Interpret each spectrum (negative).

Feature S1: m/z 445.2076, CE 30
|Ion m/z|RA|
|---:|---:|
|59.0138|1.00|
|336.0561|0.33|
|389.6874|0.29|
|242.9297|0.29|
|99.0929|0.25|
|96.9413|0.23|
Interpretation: Tentative composition C21H33O10-. A better scan would help confirm this. Much of the strong signal is not assigned to this ion. The spectrum may be mixed. Eluted at 907 s.

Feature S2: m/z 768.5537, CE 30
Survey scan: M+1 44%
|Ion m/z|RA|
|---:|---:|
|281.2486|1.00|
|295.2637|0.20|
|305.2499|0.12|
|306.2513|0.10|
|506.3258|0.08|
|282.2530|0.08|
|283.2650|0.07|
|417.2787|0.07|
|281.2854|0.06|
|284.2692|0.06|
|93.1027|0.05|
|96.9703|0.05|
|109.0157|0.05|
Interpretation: A weak lead: PE 38:3, C43H80NO8P, [M-H]-. Eluted at 908 s.
Fragment ions: m/z 96.9703 H2O4P-; m/z 281.2486 C18H33O2-; m/z 281.2854 C19H37O-; m/z 283.2650 C18H35O2-; m/z 295.2637 C19H35O2-; m/z 506.3258 C25H49NO7P-

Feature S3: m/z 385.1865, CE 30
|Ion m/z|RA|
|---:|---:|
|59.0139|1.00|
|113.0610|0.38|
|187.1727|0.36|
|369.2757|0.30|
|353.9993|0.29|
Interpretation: Tentative composition C19H29O8-. A better scan would help confirm this. The spectrum may be mixed. Eluted at 909 s.
Fragment ions: m/z 59.0139 C2H3O2-; m/z 113.0610 C6H9O2-

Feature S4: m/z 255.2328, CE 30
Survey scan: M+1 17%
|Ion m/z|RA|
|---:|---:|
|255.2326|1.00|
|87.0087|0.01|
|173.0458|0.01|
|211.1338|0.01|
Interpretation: Tentative composition C16H31O2-. A better scan would help confirm this. Eluted at 908 s.

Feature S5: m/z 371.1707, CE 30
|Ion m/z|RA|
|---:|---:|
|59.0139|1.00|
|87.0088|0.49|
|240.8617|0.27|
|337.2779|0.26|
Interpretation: Tentative composition C18H27O8-. The spectrum may be mixed. Eluted at 909 s.
Fragment ions: m/z 59.0139 C2H3O2-; m/z 87.0088 C3H3O3-

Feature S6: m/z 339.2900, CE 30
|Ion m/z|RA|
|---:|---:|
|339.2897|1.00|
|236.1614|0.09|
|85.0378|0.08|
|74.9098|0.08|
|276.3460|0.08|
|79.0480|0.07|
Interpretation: Tentative composition C21H39O3-. A better scan would help confirm this. The spectrum may be mixed. Eluted at 908 s.

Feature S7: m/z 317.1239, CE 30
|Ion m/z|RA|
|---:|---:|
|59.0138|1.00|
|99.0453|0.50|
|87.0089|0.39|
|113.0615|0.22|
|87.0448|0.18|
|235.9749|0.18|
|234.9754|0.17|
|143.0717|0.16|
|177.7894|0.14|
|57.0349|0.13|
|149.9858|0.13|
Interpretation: Composition C14H21O8-; not identified further. A better scan would help confirm this. The spectrum may be mixed. Eluted at 908 s.
Fragment ions: m/z 57.0349 C3H5O-; m/z 59.0138 C2H3O2-; m/z 87.0089 C3H3O3-; m/z 87.0448 C4H7O2-; m/z 99.0453 C5H7O2-; m/z 113.0615 C6H9O2-; m/z 143.0717 C7H11O3- (C7H10O5 lost)

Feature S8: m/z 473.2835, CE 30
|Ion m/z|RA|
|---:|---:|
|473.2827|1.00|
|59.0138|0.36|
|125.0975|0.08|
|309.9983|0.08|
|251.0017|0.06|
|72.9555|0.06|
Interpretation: Formula: undetermined. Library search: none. The spectrum may be mixed. Eluted at 907 s.

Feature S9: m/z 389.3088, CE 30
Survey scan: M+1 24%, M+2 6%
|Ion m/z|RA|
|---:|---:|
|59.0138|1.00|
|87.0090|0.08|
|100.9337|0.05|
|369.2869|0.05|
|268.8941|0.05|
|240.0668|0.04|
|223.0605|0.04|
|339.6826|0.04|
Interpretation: Tentative formulas, best first: C22H45O3S- (50% of fragment height). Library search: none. Eluted at 908 s.

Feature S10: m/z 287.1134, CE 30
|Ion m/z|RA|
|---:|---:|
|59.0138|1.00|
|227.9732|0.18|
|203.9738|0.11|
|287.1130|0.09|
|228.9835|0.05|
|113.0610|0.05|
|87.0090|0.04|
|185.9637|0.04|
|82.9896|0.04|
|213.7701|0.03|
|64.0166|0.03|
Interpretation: Tentative composition C13H19O7-. The spectrum may be mixed. Eluted at 910 s.
Fragment ions: m/z 59.0138 C2H3O2-; m/z 87.0090 C3H3O3-; m/z 113.0610 C6H9O2- (C7H10O5 lost); m/z 287.1130 C13H19O7- (precursor)

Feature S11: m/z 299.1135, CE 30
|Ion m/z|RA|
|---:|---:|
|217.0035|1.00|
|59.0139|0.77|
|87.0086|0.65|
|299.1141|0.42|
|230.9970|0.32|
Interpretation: Tentative composition C14H19O7-. A better scan would help confirm this. The spectrum may be mixed. Eluted at 908 s.
Fragment ions: m/z 59.0139 C2H3O2-; m/z 87.0086 C3H3O3-; m/z 299.1141 C14H19O7- (precursor)

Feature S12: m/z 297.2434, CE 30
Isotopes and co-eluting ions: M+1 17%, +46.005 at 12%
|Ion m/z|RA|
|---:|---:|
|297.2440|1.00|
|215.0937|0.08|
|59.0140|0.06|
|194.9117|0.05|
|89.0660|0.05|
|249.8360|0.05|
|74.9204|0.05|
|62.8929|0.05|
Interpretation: Tentative composition C18H33O3-. A better scan would help confirm this. Eluted at 910 s.

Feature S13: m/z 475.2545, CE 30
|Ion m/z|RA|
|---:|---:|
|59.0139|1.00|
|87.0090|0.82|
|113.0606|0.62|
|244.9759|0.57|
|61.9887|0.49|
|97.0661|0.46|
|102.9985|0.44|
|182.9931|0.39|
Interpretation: Composition C23H39O10-; not identified further. A better scan would help confirm this. The spectrum may be mixed. Eluted at 907 s.
Fragment ions: m/z 59.0139 C2H3O2-; m/z 87.0090 C3H3O3-; m/z 97.0661 C6H9O-; m/z 113.0606 C6H9O2-

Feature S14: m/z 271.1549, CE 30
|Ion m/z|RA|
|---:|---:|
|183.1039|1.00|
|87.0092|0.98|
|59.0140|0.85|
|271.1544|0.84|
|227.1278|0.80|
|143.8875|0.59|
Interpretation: Tentative composition C14H23O5-. The spectrum may be mixed. Eluted at 909 s.

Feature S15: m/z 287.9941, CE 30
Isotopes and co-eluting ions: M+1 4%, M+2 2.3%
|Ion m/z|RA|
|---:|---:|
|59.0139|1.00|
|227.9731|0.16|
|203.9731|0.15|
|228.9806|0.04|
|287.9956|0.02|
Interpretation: Precursor loses C2H4O2 to 227.9731. Tentative formulas, best first: C8H8N3O5P2- (94% of fragment height). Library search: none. Eluted at 909 s.

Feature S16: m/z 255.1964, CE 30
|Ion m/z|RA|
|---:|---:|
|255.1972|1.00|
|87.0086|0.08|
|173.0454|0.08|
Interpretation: Tentative composition C15H27O3-. The spectrum may be mixed. Eluted at 910 s.
Fragment ions: m/z 87.0086 C3H3O3- (C12H24 lost); m/z 255.1972 C15H27O3- (precursor)

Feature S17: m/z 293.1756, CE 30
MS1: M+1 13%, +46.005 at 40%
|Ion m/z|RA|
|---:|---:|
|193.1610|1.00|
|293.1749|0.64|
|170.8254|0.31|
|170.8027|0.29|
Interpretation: Composition C17H25O4-; not identified further. A better scan would help confirm this. Eluted at 909 s.

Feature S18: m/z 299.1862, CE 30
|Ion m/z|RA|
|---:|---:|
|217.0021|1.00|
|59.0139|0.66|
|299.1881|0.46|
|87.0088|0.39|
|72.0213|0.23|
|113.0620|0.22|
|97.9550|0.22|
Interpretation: Composition C16H27O5-; not identified further. A better scan would help confirm this. The spectrum may be mixed. Eluted at 907 s.

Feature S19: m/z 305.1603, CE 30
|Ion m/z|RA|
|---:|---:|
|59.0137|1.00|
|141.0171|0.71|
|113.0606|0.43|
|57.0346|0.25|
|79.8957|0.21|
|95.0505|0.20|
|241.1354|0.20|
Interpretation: Composition C14H25O7-; not identified further. A better scan would help confirm this. The spectrum may be mixed. Eluted at 907 s.
Fragment ions: m/z 57.0346 C3H5O-; m/z 59.0137 C2H3O2-; m/z 95.0505 C6H7O-; m/z 113.0606 C6H9O2- (C8H16O5 lost)

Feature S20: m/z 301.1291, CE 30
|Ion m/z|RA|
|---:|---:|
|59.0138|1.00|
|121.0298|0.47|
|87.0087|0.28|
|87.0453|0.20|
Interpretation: Tentative composition C14H21O7-. The spectrum may be mixed. Eluted at 908 s.
Fragment ions: m/z 59.0138 C2H3O2-; m/z 87.0087 C3H3O3-; m/z 87.0453 C4H7O2-; m/z 121.0298 C7H5O2- (C7H16O5 lost)

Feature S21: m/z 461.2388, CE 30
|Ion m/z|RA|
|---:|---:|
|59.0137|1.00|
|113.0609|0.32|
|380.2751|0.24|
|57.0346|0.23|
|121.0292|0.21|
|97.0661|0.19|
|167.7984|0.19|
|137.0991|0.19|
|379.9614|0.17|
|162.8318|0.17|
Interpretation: Tentative composition C22H37O10-. The spectrum may be mixed. Eluted at 907 s.
Fragment ions: m/z 57.0346 C3H5O-; m/z 59.0137 C2H3O2-; m/z 97.0661 C6H9O-; m/z 113.0609 C6H9O2-; m/z 121.0292 C7H5O2-

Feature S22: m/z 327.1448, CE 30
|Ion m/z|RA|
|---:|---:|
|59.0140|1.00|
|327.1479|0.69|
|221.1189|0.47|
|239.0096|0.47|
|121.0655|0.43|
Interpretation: Tentative composition C16H23O7-. A better scan would help confirm this. The spectrum may be mixed. Eluted at 907 s.
Fragment ions: m/z 59.0140 C2H3O2-; m/z 121.0655 C8H9O-; m/z 221.1189 C13H17O3- (C3H6O4 lost); m/z 327.1479 C16H23O7- (precursor)

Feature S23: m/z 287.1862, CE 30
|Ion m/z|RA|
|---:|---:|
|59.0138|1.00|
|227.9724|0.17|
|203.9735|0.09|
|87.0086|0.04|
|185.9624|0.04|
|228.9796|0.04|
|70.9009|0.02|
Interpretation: Tentative composition C15H27O5-. Another ion of the same compound would help confirm this. The spectrum may be mixed. Eluted at 909 s.
Fragment ions: m/z 59.0138 C2H3O2-

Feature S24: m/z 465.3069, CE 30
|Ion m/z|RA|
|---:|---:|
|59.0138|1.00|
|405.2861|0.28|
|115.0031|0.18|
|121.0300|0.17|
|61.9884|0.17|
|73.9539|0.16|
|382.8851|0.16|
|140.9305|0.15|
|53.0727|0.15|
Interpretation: Tentative formulas, best first: C23H45O9- (35% of fragment height). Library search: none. The spectrum may be mixed. Eluted at 907 s.

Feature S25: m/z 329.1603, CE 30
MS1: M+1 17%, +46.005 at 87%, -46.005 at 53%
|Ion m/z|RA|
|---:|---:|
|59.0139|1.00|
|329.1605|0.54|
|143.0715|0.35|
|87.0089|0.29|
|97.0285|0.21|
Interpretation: Tentative composition C16H25O7-. A better scan would help confirm this. Eluted at 908 s.
Fragment ions: m/z 59.0139 C2H3O2-; m/z 87.0089 C3H3O3-; m/z 97.0285 C5H5O2-; m/z 143.0715 C7H11O3- (C9H14O4 lost); m/z 329.1605 C16H25O7- (precursor)

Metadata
Source: Caenorhabditis elegans
Instrument: Thermo Orbitrap ID-X Tribrid
Preparation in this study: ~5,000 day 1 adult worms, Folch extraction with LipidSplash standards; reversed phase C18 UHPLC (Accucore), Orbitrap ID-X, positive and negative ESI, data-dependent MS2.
Sample metadata: time: day 1 adult; genotype: osm-8(dr170) mutant; method: negative mode lipidomics, C18; material: whole worms (day 1 adults); medium: NGM plates with OP50, 51 mM NaCl
Project: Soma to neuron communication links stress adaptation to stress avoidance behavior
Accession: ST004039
